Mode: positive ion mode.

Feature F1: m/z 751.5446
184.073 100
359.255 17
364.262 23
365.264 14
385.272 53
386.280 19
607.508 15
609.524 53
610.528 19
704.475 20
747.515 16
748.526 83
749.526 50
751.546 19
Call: Tentative composition C43H77NO7P+. The selected precursor is its M+1 isotope peak. Eluted at 719 s.

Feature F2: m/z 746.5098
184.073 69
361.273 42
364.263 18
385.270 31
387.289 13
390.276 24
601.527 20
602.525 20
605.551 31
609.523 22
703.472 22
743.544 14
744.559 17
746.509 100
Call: Tentative composition C43H73NO7P+. Likely class: Glycerophospholipids. Eluted at 730 s.
Assigned peaks: m/z 746.509 precursor | m/z 703.472 C41H68O7P+ | m/z 609.523 C41H69O3+ | m/z 602.525 C42H68NO+ | m/z 387.289 C25H39O3+ | m/z 364.263 C25H34NO+ | m/z 361.273 C23H37O3+ | m/z 184.073 C5H15NO4P+

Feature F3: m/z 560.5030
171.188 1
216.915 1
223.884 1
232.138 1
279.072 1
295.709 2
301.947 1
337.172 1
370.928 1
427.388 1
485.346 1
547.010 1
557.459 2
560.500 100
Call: Tentative composition C34H67NNaO3+. Another ion of the same compound would help confirm this. Eluted at 738 s.

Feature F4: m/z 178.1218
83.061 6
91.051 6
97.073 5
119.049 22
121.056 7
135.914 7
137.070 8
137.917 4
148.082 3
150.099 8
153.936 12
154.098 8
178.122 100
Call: Tentative composition C11H16NO+. Eluted at 761 s.

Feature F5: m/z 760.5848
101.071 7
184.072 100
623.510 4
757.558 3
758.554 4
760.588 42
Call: C42H83NO8P+; most likely C42H82NO8P as [M+H]+. No structure assigned. Likely class: Glycerophospholipids. Eluted at 768 s.
Assigned peaks: m/z 760.588 precursor | m/z 184.072 C5H15NO4P+

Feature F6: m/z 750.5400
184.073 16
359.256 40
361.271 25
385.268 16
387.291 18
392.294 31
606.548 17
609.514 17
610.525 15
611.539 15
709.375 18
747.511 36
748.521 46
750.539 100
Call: Tentative composition C43H77NO7P+. Likely class: Glycerophospholipids. Eluted at 781 s.
Assigned peaks: m/z 750.539 precursor | m/z 611.539 C41H71O3+ | m/z 392.294 C27H38NO+ | m/z 387.291 C28H37N+• | m/z 385.268 C18H42O6P+ | m/z 361.271 C23H37O3+ | m/z 359.256 C23H35O3+ | m/z 184.073 C5H15NO4P+

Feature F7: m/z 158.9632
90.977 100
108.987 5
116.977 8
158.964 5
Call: Likely salt cluster ion: C2H2O4Na3+. Eluted at 788 s.

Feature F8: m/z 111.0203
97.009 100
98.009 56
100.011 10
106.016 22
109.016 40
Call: Tentative composition C2H8O3P+. A better scan would help confirm this. Eluted at 789 s.

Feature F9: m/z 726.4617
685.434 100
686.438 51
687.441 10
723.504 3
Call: Ranked ion formulas (unconfirmed): C35H68NO14+ (67% of fragment height). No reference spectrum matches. Eluted at 801 s.

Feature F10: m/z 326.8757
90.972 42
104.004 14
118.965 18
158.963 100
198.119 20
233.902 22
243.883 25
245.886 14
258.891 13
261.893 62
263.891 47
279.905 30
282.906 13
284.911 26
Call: Likely inorganic or metal-containing ion. A better scan would help confirm this. Eluted at 802 s.

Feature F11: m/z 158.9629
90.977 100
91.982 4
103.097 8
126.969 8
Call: Likely inorganic or metal-containing ion. A better scan would help confirm this. Eluted at 818 s.

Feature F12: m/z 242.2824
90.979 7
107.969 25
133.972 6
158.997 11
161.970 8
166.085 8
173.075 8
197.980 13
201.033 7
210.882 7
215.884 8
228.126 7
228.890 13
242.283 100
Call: Tentative composition C16H36N+. A better scan would help confirm this. Eluted at 831 s.

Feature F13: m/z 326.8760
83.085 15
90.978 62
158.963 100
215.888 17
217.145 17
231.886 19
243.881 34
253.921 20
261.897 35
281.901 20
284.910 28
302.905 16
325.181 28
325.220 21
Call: Low-mass fragments fit 83.085 C6H11+. No formula scored well. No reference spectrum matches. Eluted at 834 s.

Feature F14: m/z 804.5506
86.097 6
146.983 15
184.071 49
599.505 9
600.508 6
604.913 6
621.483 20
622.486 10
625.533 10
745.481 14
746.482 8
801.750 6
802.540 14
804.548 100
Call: Tentative composition C44H80NNaO8P+. Likely class: Glycerophospholipids. Eluted at 845 s.
Assigned peaks: m/z 804.548 precursor | m/z 746.482 C41H72NaO8P+• | m/z 146.983 C4H4O4P+

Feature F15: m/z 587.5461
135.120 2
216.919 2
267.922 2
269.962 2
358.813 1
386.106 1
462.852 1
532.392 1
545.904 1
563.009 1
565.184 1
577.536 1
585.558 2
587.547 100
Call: The ion is C36H72N2NaO2+. Another ion of the same compound would help confirm this. Eluted at 852 s.

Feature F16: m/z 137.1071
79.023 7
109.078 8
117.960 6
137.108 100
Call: C8H13N2+; most likely C8H12N2 as [M+H]+. No structure assigned. Eluted at 856 s.

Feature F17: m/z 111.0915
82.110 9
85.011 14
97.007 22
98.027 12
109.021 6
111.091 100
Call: Tentative composition C6H11N2+. Eluted at 857 s.

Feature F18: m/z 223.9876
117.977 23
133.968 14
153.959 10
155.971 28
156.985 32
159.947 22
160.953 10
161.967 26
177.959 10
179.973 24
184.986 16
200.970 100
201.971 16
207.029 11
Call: Likely inorganic or metal-containing ion. Eluted at 885 s.

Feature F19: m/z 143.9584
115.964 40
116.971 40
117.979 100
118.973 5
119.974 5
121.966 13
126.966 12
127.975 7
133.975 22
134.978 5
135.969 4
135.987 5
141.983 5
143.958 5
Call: Likely inorganic or metal-containing ion. Eluted at 889 s.

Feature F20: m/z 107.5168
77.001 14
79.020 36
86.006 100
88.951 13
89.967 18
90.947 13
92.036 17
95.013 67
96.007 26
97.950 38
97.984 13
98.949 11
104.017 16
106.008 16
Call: No formula scored well. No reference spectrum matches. Eluted at 895 s.

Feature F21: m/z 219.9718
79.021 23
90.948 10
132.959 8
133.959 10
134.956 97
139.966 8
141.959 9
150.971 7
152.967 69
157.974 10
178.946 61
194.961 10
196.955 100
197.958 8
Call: Likely iron adduct ion: FeC5H10NO3S+. Eluted at 899 s.

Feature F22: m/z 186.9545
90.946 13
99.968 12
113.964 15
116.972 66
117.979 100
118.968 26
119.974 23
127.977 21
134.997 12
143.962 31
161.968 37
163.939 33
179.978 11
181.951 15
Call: Likely inorganic or metal-containing ion. Eluted at 900 s.

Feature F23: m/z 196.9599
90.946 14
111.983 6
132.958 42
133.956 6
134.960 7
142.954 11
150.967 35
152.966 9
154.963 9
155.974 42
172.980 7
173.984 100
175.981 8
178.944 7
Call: Likely inorganic or metal-containing ion. Eluted at 900 s.

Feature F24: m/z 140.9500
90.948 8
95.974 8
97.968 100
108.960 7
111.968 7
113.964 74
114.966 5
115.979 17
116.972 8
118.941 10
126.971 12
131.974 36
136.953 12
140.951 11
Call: Likely inorganic or metal-containing ion. Eluted at 900 s.

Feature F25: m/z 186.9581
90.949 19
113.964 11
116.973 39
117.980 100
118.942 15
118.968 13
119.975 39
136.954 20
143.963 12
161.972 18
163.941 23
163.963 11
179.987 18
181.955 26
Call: Likely inorganic or metal-containing ion. Eluted at 901 s.

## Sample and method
Sample origin: Mus musculus
Instrument: Bruker impact HD (Q-TOF)
Study design: Maternal and fetal metabolites of pregnant mice at embryonic day 16.5 were profiled by LC-MS.
Time: embryonic day 16.5
Study: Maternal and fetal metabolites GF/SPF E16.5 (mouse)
Tags: Fetomaternal, Germ-Free, Pregnancy, Microbiome
Accession: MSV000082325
